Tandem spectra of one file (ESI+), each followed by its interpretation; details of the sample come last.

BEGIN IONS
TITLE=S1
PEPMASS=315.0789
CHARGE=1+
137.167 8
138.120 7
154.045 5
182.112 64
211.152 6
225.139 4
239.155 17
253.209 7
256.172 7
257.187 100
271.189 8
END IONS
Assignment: Best ion formula, uncertain: C10H16N2NaO8+. This scan alone may not settle the call. Some main peaks are unassigned, so the spectrum may be mixed. Elutes at 3.3 min.

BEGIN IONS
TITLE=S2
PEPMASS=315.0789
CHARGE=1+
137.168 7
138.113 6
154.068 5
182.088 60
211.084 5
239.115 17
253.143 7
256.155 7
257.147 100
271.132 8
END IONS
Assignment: Composition C10H16N2NaO8+; not identified further. This scan alone may not settle the call. Some main peaks are unassigned, so the spectrum may be mixed. Elutes at 3.3 min.

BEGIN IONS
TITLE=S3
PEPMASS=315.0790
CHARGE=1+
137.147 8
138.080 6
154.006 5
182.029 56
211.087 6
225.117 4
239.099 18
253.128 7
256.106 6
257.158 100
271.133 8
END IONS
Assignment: Composition C10H16N2NaO8+; not identified further. This scan alone may not settle the call. Some main peaks are unassigned, so the spectrum may be mixed. Elutes at 3.3 min.

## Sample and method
Sample origin: Homo sapiens
Instrument: LTQ Orbitrap Velos (Thermo Scientific)
Sample metadata: material: maternal plasma
Project: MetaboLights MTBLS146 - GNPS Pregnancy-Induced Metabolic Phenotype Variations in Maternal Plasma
